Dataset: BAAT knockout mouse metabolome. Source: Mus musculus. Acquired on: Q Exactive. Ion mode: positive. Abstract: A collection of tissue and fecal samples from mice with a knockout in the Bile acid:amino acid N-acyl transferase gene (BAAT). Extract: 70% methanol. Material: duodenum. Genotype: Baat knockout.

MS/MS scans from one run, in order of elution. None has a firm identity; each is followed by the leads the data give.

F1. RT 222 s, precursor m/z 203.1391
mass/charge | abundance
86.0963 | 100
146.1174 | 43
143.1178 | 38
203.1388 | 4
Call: Tentatively methyl (2S)-2-[(2-aminoacetyl)amino]-4-methylpentanoate, COC(=O)C(CC(C)C)NC(=O)CN or a related isomer (C9H18N2O3, [M+H]+).
Candidates for C9H18N2O3 [M+H]+, with the chance of each: 0.66 methyl (2S)-2-[(2-aminoacetyl)amino]-4-methylpentanoate, COC(=O)C(CC(C)C)NC(=O)CN | 0.03 methyl (2S,3S)-2-[(2-aminoacetyl)amino]-3-methylpentanoate, CCC(C)C(NC(=O)CN)C(=O)OC | 0.31 something else
Assigned peaks: 86.0963: C5H12N+ | 143.1178: C7H15N2O+ | 146.1174: C7H16NO2+ | 203.1388: precursor

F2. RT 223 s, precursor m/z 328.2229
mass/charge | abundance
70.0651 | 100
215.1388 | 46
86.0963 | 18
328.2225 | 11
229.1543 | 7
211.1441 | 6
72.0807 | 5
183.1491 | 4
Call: Tentatively CCC(C)C(NC(=O)C1CCCN1C(=O)C(N)C(C)C)C(=O)O or a related isomer (C16H29N3O4, [M+H]+).
Candidates for C16H29N3O4 [M+H]+, with the chance of each: 0.28 Ile-Pro-Val, CCC(C)C(N)C(=O)N1CCCC1C(=O)NC(C(=O)O)C(C)C | 0.10 Leu-Pro-Val, CC(C)CC(N)C(=O)N1CCCC1C(=O)NC(C(=O)O)C(C)C | 0.03 CCC(C)C(NC(=O)C1CCCN1C(=O)C(N)C(C)C)C(=O)O | 0.59 something else
Assigned peaks: 70.0651: C4H8N+ | 72.0807: C4H10N+ | 86.0963: C5H12N+ | 211.1441: C11H19N2O2+ | 215.1388: C10H19N2O3+ | 229.1543: C11H21N2O3+ | 328.2225: precursor

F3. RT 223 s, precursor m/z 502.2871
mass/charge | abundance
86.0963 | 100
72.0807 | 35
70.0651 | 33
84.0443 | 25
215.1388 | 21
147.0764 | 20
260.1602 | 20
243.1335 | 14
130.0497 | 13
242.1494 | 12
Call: Best ion formula, uncertain: C22H40N5O8+.
Assigned peaks: 70.0651: C4H8N+ | 72.0807: C4H10N+ | 84.0443: C4H6NO+ | 86.0963: C5H12N+ | 130.0497: C5H8NO3+ | 147.0764: C5H11N2O3+ | 215.1388: C10H19N2O3+ | 242.1494: C11H20N3O3+ | 243.1335: C11H19N2O4+ | 260.1602: C11H22N3O4+

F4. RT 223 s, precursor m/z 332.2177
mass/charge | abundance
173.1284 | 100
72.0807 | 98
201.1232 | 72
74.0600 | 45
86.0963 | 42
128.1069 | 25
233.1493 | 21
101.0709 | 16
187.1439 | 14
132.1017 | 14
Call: Ion C15H30N3O5+, likely [M+H]+ of C15H29N3O5; structure open.
Candidates for C15H29N3O5 [M+H]+, with the chance of each: 0.20 Thr-Val-Leu, CC(C)CC(NC(=O)C(NC(=O)C(N)C(C)O)C(C)C)C(=O)O | 0.14 Thr-Val-Ile, CCC(C)C(NC(=O)C(NC(=O)C(N)C(C)O)C(C)C)C(=O)O | 0.66 something else
Assigned peaks: 72.0807: C4H10N+ | 74.0600: C3H8NO+ | 86.0963: C5H12N+ | 101.0709: C4H9N2O+ | 128.1069: C7H14NO+ | 132.1017: C6H14NO2+ | 173.1284: C8H17N2O2+ | 187.1439: C9H19N2O2+ | 201.1232: C9H17N2O3+ | 233.1493: C10H21N2O4+

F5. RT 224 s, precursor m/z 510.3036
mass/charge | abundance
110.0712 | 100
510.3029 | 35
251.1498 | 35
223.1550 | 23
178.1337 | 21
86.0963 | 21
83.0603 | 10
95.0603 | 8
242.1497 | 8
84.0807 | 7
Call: Ion C23H40N7O6+, likely [M+H]+ of C23H39N7O6; structure open.
Assigned peaks: 83.0603: C4H7N2+ | 84.0807: C5H10N+ | 86.0963: C5H12N+ | 95.0603: C5H7N2+ | 110.0712: C5H8N3+ | 178.1337: C10H16N3+ | 223.1550: C11H19N4O+ | 242.1497: C11H20N3O3+ | 251.1498: C12H19N4O2+ | 510.3029: precursor

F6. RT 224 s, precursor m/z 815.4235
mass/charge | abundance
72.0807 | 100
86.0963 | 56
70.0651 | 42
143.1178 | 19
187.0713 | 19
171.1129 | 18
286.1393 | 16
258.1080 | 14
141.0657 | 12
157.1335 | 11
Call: Best ion formula, uncertain: C34H59N10O13+.
Assigned peaks: 70.0651: C4H8N+ | 72.0807: C4H10N+ | 86.0963: C5H12N+ | 141.0657: C6H9N2O2+ | 143.1178: C7H15N2O+ | 157.1335: C8H17N2O+ | 171.1129: C8H15N2O2+ | 187.0713: C7H11N2O4+ | 258.1080: C10H16N3O5+ | 286.1393: C12H20N3O5+

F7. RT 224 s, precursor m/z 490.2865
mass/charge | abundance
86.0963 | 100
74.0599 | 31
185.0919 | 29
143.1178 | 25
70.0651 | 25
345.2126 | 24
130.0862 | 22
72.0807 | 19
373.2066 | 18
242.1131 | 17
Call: Ion C21H40N5O8+, likely [M+H]+ of C21H39N5O8; structure open.
Assigned peaks: 70.0651: C4H8N+ | 72.0807: C4H10N+ | 74.0599: C3H8NO+ | 86.0963: C5H12N+ | 130.0862: C6H12NO2+ | 143.1178: C7H15N2O+ | 185.0919: C8H13N2O3+ | 242.1131: C10H16N3O4+ | 345.2126: C15H29N4O5+ | 373.2066: C16H29N4O6+

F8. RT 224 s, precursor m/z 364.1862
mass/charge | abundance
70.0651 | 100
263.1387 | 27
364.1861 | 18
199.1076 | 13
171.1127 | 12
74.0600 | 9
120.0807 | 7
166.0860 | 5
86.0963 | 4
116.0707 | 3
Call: [M+H]+ of C18H25N3O5; probably Thr-Pro-Phe, CC(O)C(N)C(=O)N1CCCC1C(=O)NC(Cc1ccccc1)C(=O)O or a near isomer.
Candidates for C18H25N3O5 [M+H]+, with the chance of each: 0.73 Thr-Pro-Phe, CC(O)C(N)C(=O)N1CCCC1C(=O)NC(Cc1ccccc1)C(=O)O | 0.27 something else
Assigned peaks: 70.0651: C4H8N+ | 74.0600: C3H8NO+ | 86.0963: C5H12N+ | 120.0807: C8H10N+ | 166.0860: C9H12NO2+ | 171.1127: C8H15N2O2+ | 199.1076: C9H15N2O3+ | 263.1387: C14H19N2O3+ | 364.1861: precursor

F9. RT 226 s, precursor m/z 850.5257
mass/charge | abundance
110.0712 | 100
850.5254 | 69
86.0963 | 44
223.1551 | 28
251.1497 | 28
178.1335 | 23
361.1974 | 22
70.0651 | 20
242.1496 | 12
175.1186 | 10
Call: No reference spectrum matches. No confident formula. By mass alone: 110.0712 C5H8N3+, 86.0963 C5H12N+, 70.0651 C4H8N+.

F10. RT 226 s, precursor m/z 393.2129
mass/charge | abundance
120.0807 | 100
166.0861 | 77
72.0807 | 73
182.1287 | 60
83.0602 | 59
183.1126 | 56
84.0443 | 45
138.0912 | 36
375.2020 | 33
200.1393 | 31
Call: Tentatively Gln-Val-Phe, CC(C)C(NC(=O)C(N)CCC(N)=O)C(=O)NC(Cc1ccccc1)C(=O)O or a related isomer (C19H28N4O5, [M+H]+).
Candidates for C19H28N4O5 [M+H]+, with the chance of each: 0.52 Gln-Val-Phe, CC(C)C(NC(=O)C(N)CCC(N)=O)C(=O)NC(Cc1ccccc1)C(=O)O | 0.48 something else
Assigned peaks: 72.0807: C4H10N+ | 83.0602: C4H7N2+ | 84.0443: C4H6NO+ | 120.0807: C8H10N+ | 138.0912: C8H12NO+ | 166.0861: C9H12NO2+ | 182.1287: C9H16N3O+ | 183.1126: C9H15N2O2+ | 200.1393: C9H18N3O2+ | 375.2020: C19H27N4O4+

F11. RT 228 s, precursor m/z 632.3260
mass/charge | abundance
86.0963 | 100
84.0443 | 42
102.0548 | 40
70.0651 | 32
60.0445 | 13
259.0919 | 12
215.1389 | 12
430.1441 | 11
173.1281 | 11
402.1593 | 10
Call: Best ion formula, uncertain: C26H46N7O11+. This scan alone may not settle the call.
Assigned peaks: 60.0445: C2H6NO+ | 70.0651: C4H8N+ | 84.0443: C4H6NO+ | 86.0963: C5H12N+ | 102.0548: C4H8NO2+ | 173.1281: C8H17N2O2+ | 215.1389: C10H19N2O3+ | 259.0919: C10H15N2O6+

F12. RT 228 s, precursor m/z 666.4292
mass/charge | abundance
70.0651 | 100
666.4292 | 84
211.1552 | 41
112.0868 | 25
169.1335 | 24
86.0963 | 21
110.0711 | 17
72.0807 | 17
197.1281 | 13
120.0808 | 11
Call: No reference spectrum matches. No confident formula. By mass alone: 169.1335 C9H17N2O+, 120.0808 C8H10N+, 112.0868 C5H10N3+, 110.0711 C5H8N3+, 86.0963 C5H12N+, 72.0807 C4H10N+, 70.0651 C4H8N+.

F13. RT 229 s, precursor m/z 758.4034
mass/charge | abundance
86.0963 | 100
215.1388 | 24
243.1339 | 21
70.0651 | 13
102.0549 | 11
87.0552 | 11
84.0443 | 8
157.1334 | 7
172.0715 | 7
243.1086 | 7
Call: Ion C32H56N9O12+, likely [M+H]+ of C32H55N9O12; structure open.
Assigned peaks: 70.0651: C4H8N+ | 84.0443: C4H6NO+ | 86.0963: C5H12N+ | 87.0552: C3H7N2O+ | 102.0549: C4H8NO2+ | 157.1334: C8H17N2O+ | 172.0715: C6H10N3O3+ | 215.1388: C10H19N2O3+ | 243.1086: C9H15N4O4+ | 243.1339: C11H19N2O4+

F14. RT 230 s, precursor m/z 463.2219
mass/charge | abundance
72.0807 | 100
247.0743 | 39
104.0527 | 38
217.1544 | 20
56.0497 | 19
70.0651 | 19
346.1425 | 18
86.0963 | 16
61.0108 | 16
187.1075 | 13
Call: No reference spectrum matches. Candidate ion formulas, none certain: C19H35N4O7S+ (97% of fragment height). By mass alone: 86.0963 C5H12N+, 72.0807 C4H10N+, 70.0651 C4H8N+, 56.0497 C3H6N+.

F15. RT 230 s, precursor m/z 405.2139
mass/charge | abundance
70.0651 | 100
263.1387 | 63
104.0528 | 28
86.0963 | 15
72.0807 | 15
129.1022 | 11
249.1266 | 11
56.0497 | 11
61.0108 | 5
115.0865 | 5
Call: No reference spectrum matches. No confident formula. By mass alone: 129.1022 C6H13N2O+, 86.0963 C5H12N+, 72.0807 C4H10N+, 70.0651 C4H8N+, 56.0497 C3H6N+.

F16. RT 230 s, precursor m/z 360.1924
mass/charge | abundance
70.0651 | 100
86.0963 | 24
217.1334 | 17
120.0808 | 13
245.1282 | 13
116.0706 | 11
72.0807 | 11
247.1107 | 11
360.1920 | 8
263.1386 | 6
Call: [M+H]+ of C19H25N3O4; probably Pro-Phe-Pro, O=C(NC(Cc1ccccc1)C(=O)N1CCCC1C(=O)O)C1CCCN1 or a near isomer.
Candidates for C19H25N3O4 [M+H]+, with the chance of each: 0.73 Pro-Phe-Pro, O=C(NC(Cc1ccccc1)C(=O)N1CCCC1C(=O)O)C1CCCN1 | 0.05 Phe-Pro-Pro, NC(Cc1ccccc1)C(=O)N1CCCC1C(=O)N1CCCC1C(=O)O | 0.22 something else
Assigned peaks: 70.0651: C4H8N+ | 72.0807: C4H10N+ | 86.0963: C5H12N+ | 116.0706: C5H10NO2+ | 120.0808: C8H10N+ | 217.1334: C13H17N2O+ | 245.1282: C14H17N2O2+ | 247.1107: C18H15O+ | 263.1386: C14H19N2O3+ | 360.1920: precursor

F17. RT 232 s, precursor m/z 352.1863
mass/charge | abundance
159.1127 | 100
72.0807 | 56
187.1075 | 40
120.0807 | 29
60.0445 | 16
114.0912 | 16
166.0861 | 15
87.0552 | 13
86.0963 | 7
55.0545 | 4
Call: Tentatively Val-Ser-Phe, CC(C)C(N)C(=O)NC(CO)C(=O)NC(Cc1ccccc1)C(=O)O or a related isomer (C17H25N3O5, [M+H]+).
Candidates for C17H25N3O5 [M+H]+, with the chance of each: 0.67 Val-Ser-Phe, CC(C)C(N)C(=O)NC(CO)C(=O)NC(Cc1ccccc1)C(=O)O | 0.04 Ser-Val-Phe, CC(C)C(NC(=O)C(N)CO)C(=O)NC(Cc1ccccc1)C(=O)O | 0.29 something else
Assigned peaks: 60.0445: C2H6NO+ | 72.0807: C4H10N+ | 86.0963: C5H12N+ | 87.0552: C3H7N2O+ | 114.0912: C6H12NO+ | 120.0807: C8H10N+ | 159.1127: C7H15N2O2+ | 166.0861: C9H12NO2+ | 187.1075: C8H15N2O3+

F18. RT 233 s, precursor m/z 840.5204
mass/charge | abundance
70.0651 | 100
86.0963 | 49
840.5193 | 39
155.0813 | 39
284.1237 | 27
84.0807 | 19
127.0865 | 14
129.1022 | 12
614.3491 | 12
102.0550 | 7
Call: Ion C39H70N9O11+, likely [M+H]+ of C39H69N9O11; structure open.
Assigned peaks: 70.0651: C4H8N+ | 84.0807: C5H10N+ | 86.0963: C5H12N+ | 102.0550: C4H8NO2+ | 127.0865: C6H11N2O+ | 129.1022: C6H13N2O+ | 155.0813: C7H11N2O2+ | 284.1237: C12H18N3O5+ | 614.3491: C27H48N7O9+ | 840.5193: precursor

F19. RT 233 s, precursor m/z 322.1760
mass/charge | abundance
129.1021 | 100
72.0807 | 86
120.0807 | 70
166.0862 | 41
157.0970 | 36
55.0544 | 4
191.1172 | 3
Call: Tentatively Val-Gly-Phe, CC(C)C(N)C(=O)NCC(=O)NC(Cc1ccccc1)C(=O)O or a related isomer (C16H23N3O4, [M+H]+).
Candidates for C16H23N3O4 [M+H]+, with the chance of each: 0.68 Val-Gly-Phe, CC(C)C(N)C(=O)NCC(=O)NC(Cc1ccccc1)C(=O)O | 0.32 something else
Assigned peaks: 72.0807: C4H10N+ | 120.0807: C8H10N+ | 129.1021: C6H13N2O+ | 157.0970: C7H13N2O2+ | 166.0862: C9H12NO2+

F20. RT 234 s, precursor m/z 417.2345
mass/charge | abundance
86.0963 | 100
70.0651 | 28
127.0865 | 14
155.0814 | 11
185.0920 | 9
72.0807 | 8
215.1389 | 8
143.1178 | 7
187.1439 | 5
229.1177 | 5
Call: Ion C18H33N4O7+, likely [M+H]+ of C18H32N4O7; structure open.
Assigned peaks: 70.0651: C4H8N+ | 72.0807: C4H10N+ | 86.0963: C5H12N+ | 127.0865: C6H11N2O+ | 143.1178: C7H15N2O+ | 155.0814: C7H11N2O2+ | 185.0920: C8H13N2O3+ | 187.1439: C9H19N2O2+ | 215.1389: C10H19N2O3+ | 229.1177: C10H17N2O4+

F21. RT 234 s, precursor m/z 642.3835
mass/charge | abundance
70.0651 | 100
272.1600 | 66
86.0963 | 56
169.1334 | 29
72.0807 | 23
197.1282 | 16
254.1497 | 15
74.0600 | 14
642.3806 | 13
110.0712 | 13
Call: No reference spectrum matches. No confident formula. By mass alone: 169.1334 C9H17N2O+, 110.0712 C5H8N3+, 86.0963 C5H12N+, 74.0600 C3H8NO+, 72.0807 C4H10N+, 70.0651 C4H8N+.

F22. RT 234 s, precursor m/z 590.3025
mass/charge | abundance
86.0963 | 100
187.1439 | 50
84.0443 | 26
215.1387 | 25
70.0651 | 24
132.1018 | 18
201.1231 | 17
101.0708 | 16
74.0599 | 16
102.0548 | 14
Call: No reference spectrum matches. Candidate ion formulas, none certain: C25H44N5O11+ (100% of fragment height). By mass alone: 132.1018 C6H14NO2+, 102.0548 C4H8NO2+, 101.0708 C4H9N2O+, 86.0963 C5H12N+, 84.0443 C4H6NO+, 74.0599 C3H8NO+, 70.0651 C4H8N+.

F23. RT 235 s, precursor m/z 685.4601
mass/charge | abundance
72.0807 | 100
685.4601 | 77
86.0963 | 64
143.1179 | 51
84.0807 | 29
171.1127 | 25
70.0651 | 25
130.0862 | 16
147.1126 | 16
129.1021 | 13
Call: Ion C32H61N8O8+, likely [M+H]+ of C32H60N8O8; structure open.
Assigned peaks: 70.0651: C4H8N+ | 72.0807: C4H10N+ | 84.0807: C5H10N+ | 86.0963: C5H12N+ | 129.1021: C6H13N2O+ | 130.0862: C6H12NO2+ | 143.1179: C7H15N2O+ | 147.1126: C6H15N2O2+ | 171.1127: C8H15N2O2+ | 685.4601: precursor

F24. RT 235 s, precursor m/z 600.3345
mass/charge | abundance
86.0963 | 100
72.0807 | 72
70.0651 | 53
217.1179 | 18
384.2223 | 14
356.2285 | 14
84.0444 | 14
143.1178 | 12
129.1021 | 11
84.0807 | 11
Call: Best ion formula, uncertain: C26H46N7O9+. This ion alone may not settle the call.
Assigned peaks: 70.0651: C4H8N+ | 72.0807: C4H10N+ | 84.0444: C4H6NO+ | 84.0807: C5H10N+ | 86.0963: C5H12N+ | 129.1021: C6H13N2O+ | 143.1178: C7H15N2O+ | 217.1179: C9H17N2O4+ | 384.2223: C16H34NO9+

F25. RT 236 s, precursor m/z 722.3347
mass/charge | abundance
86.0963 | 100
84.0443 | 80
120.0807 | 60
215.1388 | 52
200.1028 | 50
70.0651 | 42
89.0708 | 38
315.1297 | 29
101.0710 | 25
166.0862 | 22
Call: Ion C32H48N7O12+, likely [M+H]+ of C32H47N7O12; structure open.
Assigned peaks: 70.0651: C4H8N+ | 84.0443: C4H6NO+ | 86.0963: C5H12N+ | 89.0708: C3H9N2O+ | 101.0710: C4H9N2O+ | 120.0807: C8H10N+ | 166.0862: C9H12NO2+ | 200.1028: C8H14N3O3+ | 215.1388: C10H19N2O3+ | 315.1297: C12H19N4O6+

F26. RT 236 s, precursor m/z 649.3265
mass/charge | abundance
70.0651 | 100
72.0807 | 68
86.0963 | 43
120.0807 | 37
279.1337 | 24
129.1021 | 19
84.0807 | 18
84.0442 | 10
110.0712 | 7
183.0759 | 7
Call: Best ion formula, uncertain: C29H45N8O9+. This scan alone may not settle the call.
Assigned peaks: 70.0651: C4H8N+ | 72.0807: C4H10N+ | 84.0442: C4H6NO+ | 84.0807: C5H10N+ | 86.0963: C5H12N+ | 110.0712: C5H8N3+ | 120.0807: C8H10N+ | 129.1021: C6H13N2O+ | 183.0759: C8H11N2O3+ | 279.1337: C14H19N2O4+

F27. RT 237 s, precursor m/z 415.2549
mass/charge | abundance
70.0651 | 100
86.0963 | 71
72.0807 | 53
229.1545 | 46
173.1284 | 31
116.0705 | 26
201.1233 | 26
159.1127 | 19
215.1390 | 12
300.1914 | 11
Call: Ion C19H35N4O6+, likely [M+H]+ of C19H34N4O6; structure open.
Candidates for C19H34N4O6 [M+H]+, with the chance of each: 0.11 CCC(C)C(NC(=O)C1CCCN1C(=O)C(NC(=O)C(N)CO)C(C)C)C(=O)O | 0.89 something else
Assigned peaks: 70.0651: C4H8N+ | 72.0807: C4H10N+ | 86.0963: C5H12N+ | 116.0705: C5H10NO2+ | 159.1127: C7H15N2O2+ | 173.1284: C8H17N2O2+ | 201.1233: C9H17N2O3+ | 215.1390: C10H19N2O3+ | 229.1545: C11H21N2O3+ | 300.1914: C14H26N3O4+

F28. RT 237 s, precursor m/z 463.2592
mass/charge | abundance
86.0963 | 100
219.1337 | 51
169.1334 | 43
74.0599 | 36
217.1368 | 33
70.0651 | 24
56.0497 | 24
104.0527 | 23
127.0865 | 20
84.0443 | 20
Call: Ion C20H39N4O6S+, likely [M+H]+ of C20H38N4O6S; structure open.
Candidates for C20H38N4O6S [M+H]+, with the chance of each: 0.09 CCC(C)C(N)C(=O)NC(CCSC)C(=O)NC(C(=O)NC(C(=O)O)C(C)C)C(C)O (in silico) | 0.03 CSCCC(NC(=O)C(N)CC(C)C)C(=O)NC(C(=O)NC(C(=O)O)C(C)C)C(C)O (in silico) | 0.88 something else
Assigned peaks: 56.0497: C3H6N+ | 70.0651: C4H8N+ | 74.0599: C3H8NO+ | 84.0443: C4H6NO+ | 86.0963: C5H12N+ | 104.0527: C4H10NS+ | 127.0865: C6H11N2O+ | 169.1334: C9H17N2O+ | 217.1368: C10H21N2OS+ | 219.1337: C9H19N2O4+

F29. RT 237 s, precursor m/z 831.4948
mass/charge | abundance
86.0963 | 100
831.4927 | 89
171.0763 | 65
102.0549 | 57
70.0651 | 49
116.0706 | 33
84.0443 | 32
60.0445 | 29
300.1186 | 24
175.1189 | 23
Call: Best ion formula, uncertain: C36H67N10O12+.
Assigned peaks: 60.0445: C2H6NO+ | 70.0651: C4H8N+ | 84.0443: C4H6NO+ | 86.0963: C5H12N+ | 102.0549: C4H8NO2+ | 116.0706: C5H10NO2+ | 171.0763: C7H11N2O3+ | 175.1189: C6H15N4O2+ | 300.1186: C12H18N3O6+ | 831.4927: precursor

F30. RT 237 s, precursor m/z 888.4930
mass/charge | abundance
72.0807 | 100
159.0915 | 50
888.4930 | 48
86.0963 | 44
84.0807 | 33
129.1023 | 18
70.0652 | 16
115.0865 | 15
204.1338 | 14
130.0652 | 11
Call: Best ion formula, uncertain: C41H66N11O11+.
Assigned peaks: 70.0652: C4H8N+ | 72.0807: C4H10N+ | 84.0807: C5H10N+ | 86.0963: C5H12N+ | 115.0865: C5H11N2O+ | 129.1023: C6H13N2O+ | 130.0652: C9H8N+ | 159.0915: C10H11N2+ | 204.1338: C8H18N3O3+ | 888.4930: precursor

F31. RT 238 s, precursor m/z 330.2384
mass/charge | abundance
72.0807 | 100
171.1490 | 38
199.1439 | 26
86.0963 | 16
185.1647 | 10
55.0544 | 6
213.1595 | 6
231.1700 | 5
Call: Ion C16H32N3O4+, likely [M+H]+ of C16H31N3O4; structure open.
Candidates for C16H31N3O4 [M+H]+, with the chance of each: 0.29 Val-Val-Leu, CC(C)CC(NC(=O)C(NC(=O)C(N)C(C)C)C(C)C)C(=O)O | 0.18 Val-Val-Ile, CCC(C)C(NC(=O)C(NC(=O)C(N)C(C)C)C(C)C)C(=O)O | 0.53 something else
Assigned peaks: 55.0544: C4H7+ | 72.0807: C4H10N+ | 86.0963: C5H12N+ | 171.1490: C9H19N2O+ | 185.1647: C10H21N2O+ | 199.1439: C10H19N2O2+ | 213.1595: C11H21N2O2+ | 231.1700: C11H23N2O3+

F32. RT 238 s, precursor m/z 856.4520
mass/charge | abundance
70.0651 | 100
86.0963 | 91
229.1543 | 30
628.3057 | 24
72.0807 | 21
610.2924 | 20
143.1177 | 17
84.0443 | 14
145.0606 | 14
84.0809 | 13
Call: Ion C36H62N11O13+, likely [M+H]+ of C36H61N11O13; structure open.
Assigned peaks: 70.0651: C4H8N+ | 72.0807: C4H10N+ | 84.0443: C4H6NO+ | 84.0809: C5H10N+ | 86.0963: C5H12N+ | 143.1177: C7H15N2O+ | 145.0606: C5H9N2O3+ | 229.1543: C11H21N2O3+

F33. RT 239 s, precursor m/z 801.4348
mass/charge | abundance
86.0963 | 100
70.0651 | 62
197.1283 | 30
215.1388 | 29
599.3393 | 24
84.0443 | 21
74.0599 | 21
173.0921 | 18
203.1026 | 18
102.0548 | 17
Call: Best ion formula, uncertain: C34H59N10O12+. The selected precursor is its M+2 isotope peak.

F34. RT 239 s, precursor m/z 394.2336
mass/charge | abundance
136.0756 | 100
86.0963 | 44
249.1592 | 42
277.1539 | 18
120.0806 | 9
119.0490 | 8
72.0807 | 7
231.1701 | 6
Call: Tentatively Tyr-Leu-Val, CC(C)CC(NC(=O)C(N)Cc1ccc(O)cc1)C(=O)NC(C(=O)O)C(C)C or a related isomer (C20H31N3O5, [M+H]+). Likely class: Carboxylic acids and derivatives.
Candidates for C20H31N3O5 [M+H]+, with the chance of each: 0.35 Tyr-Leu-Val, CC(C)CC(NC(=O)C(N)Cc1ccc(O)cc1)C(=O)NC(C(=O)O)C(C)C | 0.05 Tyr-Ile-Val, CCC(C)C(NC(=O)C(N)Cc1ccc(O)cc1)C(=O)NC(C(=O)O)C(C)C | 0.04 Tyr-Val-Leu, CC(C)CC(NC(=O)C(NC(=O)C(N)Cc1ccc(O)cc1)C(C)C)C(=O)O | 0.56 something else
Assigned peaks: 72.0807: C4H10N+ | 86.0963: C5H12N+ | 119.0490: C8H7O+ | 120.0806: C8H10N+ | 136.0756: C8H10NO+ | 231.1701: C11H23N2O3+ | 249.1592: C14H21N2O2+ | 277.1539: C15H21N2O3+
